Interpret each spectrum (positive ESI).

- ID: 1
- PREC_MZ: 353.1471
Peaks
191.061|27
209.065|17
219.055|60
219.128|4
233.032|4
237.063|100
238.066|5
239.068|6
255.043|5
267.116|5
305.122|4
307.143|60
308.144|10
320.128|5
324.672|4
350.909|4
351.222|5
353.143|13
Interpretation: Ion formula probably C20H21N2O4+. (p = 0.71). tR 2.8 min.
Fragment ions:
  191.061 C13H7N2+ (C7H14O4 lost)
  237.063 C14H9N2O2+ (C6H12O2 lost)
  255.043 C13H7N2O4+ (C7H14 lost)
  267.116 C16H15N2O2+ (C4H6O2 lost)
  307.143 C19H19N2O2+ (CH2O2 lost)

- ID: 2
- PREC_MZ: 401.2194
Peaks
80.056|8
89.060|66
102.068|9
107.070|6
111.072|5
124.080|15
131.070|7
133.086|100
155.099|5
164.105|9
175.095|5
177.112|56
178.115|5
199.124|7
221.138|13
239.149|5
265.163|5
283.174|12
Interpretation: Fragments with one fitting formula: 107.070 C4H11O3+, 89.060 C4H9O2+. Possible markers: 89.060 (polyethylene glycol unit). tR 3.6 min.

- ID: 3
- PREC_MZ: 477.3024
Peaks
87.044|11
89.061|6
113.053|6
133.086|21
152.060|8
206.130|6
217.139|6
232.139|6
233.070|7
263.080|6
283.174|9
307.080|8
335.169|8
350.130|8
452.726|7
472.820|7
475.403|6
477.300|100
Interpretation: Fragments with one fitting formula: 89.061 C4H9O2+, 87.044 C4H7O2+. Possible markers: 89.061 (polyethylene glycol unit). tR 4.2 min.

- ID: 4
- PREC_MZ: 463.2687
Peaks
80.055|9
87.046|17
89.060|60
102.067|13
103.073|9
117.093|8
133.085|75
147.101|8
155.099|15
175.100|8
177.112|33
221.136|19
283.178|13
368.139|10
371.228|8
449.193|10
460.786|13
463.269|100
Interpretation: Fragments with one fitting formula: 117.093 C6H13O2+, 89.060 C4H9O2+. Possible markers: 89.060 (polyethylene glycol unit). tR 4.2 min.

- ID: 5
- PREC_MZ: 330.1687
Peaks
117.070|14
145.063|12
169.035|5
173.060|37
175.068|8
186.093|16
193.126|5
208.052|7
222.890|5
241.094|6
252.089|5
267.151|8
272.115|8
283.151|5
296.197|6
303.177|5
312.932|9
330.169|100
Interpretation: Ion formula probably C19H24NO4+. tR 4.5 min.

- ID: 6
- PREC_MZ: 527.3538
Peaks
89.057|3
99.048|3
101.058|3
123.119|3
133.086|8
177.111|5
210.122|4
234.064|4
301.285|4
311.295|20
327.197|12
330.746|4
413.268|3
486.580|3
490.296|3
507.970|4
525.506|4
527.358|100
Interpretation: Fragments with one fitting formula: 123.119 C9H15+. tR 6.9 min.

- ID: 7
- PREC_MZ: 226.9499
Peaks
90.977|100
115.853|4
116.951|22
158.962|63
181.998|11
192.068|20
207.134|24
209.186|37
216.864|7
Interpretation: Likely salt cluster ion: C3H3O6Na4+. A better scan would help confirm this. (p = 0.93). tR 8.5 min.

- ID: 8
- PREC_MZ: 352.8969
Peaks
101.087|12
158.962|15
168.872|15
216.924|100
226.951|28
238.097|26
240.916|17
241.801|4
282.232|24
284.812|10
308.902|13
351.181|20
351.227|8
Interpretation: Reads as inorganic or metal-containing ion. A better scan would help confirm this. (p = 0.66). tR 9.9 min.

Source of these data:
Sample origin: Homo sapiens
Acquired on: maXis
Material: facial skin swab
Extract: ethanol-water 1:1
Method: C18 reverse phase, ESI positive, maXis
Clinical group: healthy
Project: Shiseido skin samples
Accession: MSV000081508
